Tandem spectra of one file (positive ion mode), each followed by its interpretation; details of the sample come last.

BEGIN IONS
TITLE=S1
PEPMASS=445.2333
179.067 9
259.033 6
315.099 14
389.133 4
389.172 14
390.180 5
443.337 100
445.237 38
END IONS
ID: Tentative composition C20H39NaO7P+. Much of the strong signal is not assigned to this ion. Observed at 10.2 min.

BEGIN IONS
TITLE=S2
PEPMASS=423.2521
134.987 5
152.996 43 C3H6O5P+
162.979 32 C4H4O5P+
180.990 100 C4H6O6P+
181.992 7
199.001 18
237.050 9
421.239 5
END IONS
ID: C20H40O7P+; most likely C20H39O7P as [M+H]+. No structure assigned. This scan alone may not settle the call. Observed at 9.9 min.
Ranked candidates for C20H39O7P [M+H]+: dibutyl 2-dibutoxyphosphorylbutanedioate, CCCCOC(=O)CC(C(=O)OCCCC)P(=O)(OCCCC)OCCCC (26%); (1,4-dioctoxy-1,4-dioxobutan-2-yl)phosphonic acid, CCCCCCCCOC(=O)CC(C(=O)OCCCCCCCC)P(=O)(O)O (10%); none of these (64%)

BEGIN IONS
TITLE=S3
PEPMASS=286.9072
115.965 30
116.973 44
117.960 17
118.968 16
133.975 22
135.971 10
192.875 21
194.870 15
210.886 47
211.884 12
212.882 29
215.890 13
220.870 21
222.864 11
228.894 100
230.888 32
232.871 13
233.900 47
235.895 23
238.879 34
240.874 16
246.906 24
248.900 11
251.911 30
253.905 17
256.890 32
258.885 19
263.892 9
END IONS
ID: Reads as inorganic or metal-containing ion. Observed at 11.3 min.

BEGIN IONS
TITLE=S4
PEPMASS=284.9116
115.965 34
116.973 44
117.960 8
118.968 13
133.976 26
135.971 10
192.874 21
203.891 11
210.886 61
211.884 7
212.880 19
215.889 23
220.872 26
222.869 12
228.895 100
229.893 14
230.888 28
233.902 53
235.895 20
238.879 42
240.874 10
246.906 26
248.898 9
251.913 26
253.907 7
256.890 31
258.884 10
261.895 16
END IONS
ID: Reads as inorganic or metal-containing ion. Observed at 10.4 min.

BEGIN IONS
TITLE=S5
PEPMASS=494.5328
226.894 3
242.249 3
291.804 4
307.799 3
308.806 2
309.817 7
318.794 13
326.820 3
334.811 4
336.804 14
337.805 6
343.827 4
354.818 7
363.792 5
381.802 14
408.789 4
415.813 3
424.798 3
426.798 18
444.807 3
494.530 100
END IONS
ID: Reads as inorganic or metal-containing ion. Observed at 10.8 min.

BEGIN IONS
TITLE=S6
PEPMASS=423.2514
134.985 9 C3H4O4P+
152.995 40 C3H6O5P+
162.980 30 C4H4O5P+
180.991 100 C4H6O6P+
181.997 4
198.999 14 C4H8O7P+
237.052 4
END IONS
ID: C20H40O7P+; most likely C20H39O7P as [M+H]+. No structure assigned. This scan alone may not settle the call. Observed at 10.4 min.
Ranked candidates for C20H39O7P [M+H]+: dibutyl 2-dibutoxyphosphorylbutanedioate, CCCCOC(=O)CC(C(=O)OCCCC)P(=O)(OCCCC)OCCCC (30%); (1,4-dioctoxy-1,4-dioxobutan-2-yl)phosphonic acid, CCCCCCCCOC(=O)CC(C(=O)OCCCCCCCC)P(=O)(O)O (11%); none of these (59%)

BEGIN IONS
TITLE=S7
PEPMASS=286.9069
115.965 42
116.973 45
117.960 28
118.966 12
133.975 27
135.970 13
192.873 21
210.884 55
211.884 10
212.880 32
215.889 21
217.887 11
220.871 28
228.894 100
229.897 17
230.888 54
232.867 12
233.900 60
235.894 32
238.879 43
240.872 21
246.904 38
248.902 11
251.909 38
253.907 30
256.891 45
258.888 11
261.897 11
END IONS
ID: Reads as inorganic or metal-containing ion. Observed at 11.2 min.

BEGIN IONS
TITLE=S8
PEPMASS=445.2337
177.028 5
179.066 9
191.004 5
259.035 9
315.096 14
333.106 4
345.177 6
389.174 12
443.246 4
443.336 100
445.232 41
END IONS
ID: Tentative composition C20H39NaO7P+. Much of the strong signal is not assigned to this ion. Observed at 11.2 min.

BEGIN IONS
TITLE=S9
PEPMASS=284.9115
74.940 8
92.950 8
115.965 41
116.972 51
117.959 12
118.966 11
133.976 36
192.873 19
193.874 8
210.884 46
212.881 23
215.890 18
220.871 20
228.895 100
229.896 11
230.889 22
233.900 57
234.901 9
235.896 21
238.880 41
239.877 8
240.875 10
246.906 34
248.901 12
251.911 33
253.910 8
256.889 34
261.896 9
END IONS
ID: Reads as inorganic or metal-containing ion. Observed at 11.0 min.

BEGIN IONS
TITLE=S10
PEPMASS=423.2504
134.986 10 C3H4O4P+
147.118 6 C11H15+
152.994 37 C3H6O5P+
162.980 40 C4H4O5P+
180.991 100 C4H6O6P+
198.999 16 C4H8O7P+
421.250 6
END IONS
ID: [M+H]+ of C20H39O7P; best candidate, uncertain: dibutyl 2-dibutoxyphosphorylbutanedioate, CCCCOC(=O)CC(C(=O)OCCCC)P(=O)(OCCCC)OCCCC. This scan alone may not settle the call. Observed at 11.3 min.
Ranked candidates for C20H39O7P [M+H]+: dibutyl 2-dibutoxyphosphorylbutanedioate, CCCCOC(=O)CC(C(=O)OCCCC)P(=O)(OCCCC)OCCCC (56%); none of these (44%)

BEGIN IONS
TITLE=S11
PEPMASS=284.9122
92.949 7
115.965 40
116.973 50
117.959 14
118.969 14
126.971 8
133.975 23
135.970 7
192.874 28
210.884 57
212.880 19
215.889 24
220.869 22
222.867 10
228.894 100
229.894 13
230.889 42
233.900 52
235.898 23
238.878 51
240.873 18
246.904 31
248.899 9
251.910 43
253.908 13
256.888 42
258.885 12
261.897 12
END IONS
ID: Reads as inorganic or metal-containing ion. Observed at 10.4 min.

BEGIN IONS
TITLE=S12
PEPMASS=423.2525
95.086 5 C7H11+
134.984 7 C3H4O4P+
152.995 40 C3H6O5P+
162.980 22 C4H4O5P+
180.990 100 C4H6O6P+
181.995 6
199.001 17 C4H8O7P+
237.054 5 C8H14O6P+
421.234 6
END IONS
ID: [M+H]+ of C20H39O7P; best candidate, uncertain: dibutyl 2-dibutoxyphosphorylbutanedioate, CCCCOC(=O)CC(C(=O)OCCCC)P(=O)(OCCCC)OCCCC. This scan alone may not settle the call. Observed at 11.0 min.
Ranked candidates for C20H39O7P [M+H]+: dibutyl 2-dibutoxyphosphorylbutanedioate, CCCCOC(=O)CC(C(=O)OCCCC)P(=O)(OCCCC)OCCCC (55%); none of these (45%)

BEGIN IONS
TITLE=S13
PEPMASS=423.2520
134.985 17 C3H4O4P+
152.996 61 C3H6O5P+
162.980 41 C4H4O5P+
171.003 4
180.990 100 C4H6O6P+
198.999 11
237.050 6
421.225 4
END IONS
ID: C20H40O7P+; most likely C20H39O7P as [M+H]+. No structure assigned. This scan alone may not settle the call. Observed at 10.4 min.
Ranked candidates for C20H39O7P [M+H]+: dibutyl 2-dibutoxyphosphorylbutanedioate, CCCCOC(=O)CC(C(=O)OCCCC)P(=O)(OCCCC)OCCCC (26%); (1,4-dioctoxy-1,4-dioxobutan-2-yl)phosphonic acid, CCCCCCCCOC(=O)CC(C(=O)OCCCCCCCC)P(=O)(O)O (10%); none of these (64%)

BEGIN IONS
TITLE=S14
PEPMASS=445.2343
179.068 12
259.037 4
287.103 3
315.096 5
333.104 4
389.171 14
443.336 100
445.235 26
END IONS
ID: Tentative composition C20H39NaO7P+. Much of the strong signal is not assigned to this ion. Observed at 10.7 min.

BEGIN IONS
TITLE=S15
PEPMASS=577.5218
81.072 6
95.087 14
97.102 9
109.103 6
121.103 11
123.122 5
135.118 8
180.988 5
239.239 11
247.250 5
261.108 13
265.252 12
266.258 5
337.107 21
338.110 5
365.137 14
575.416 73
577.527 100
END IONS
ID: Tentative composition C37H69O4+. This scan alone may not settle the call. Observed at 9.8 min.

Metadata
Organism or sample type: Homo sapiens
Acquired on: maXis
Preparation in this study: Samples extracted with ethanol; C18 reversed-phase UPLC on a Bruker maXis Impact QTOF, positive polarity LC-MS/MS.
Material: feces
Clinical group: healthy late preterm infant
Method: C18 RP-UPLC maXis Impact positive mode
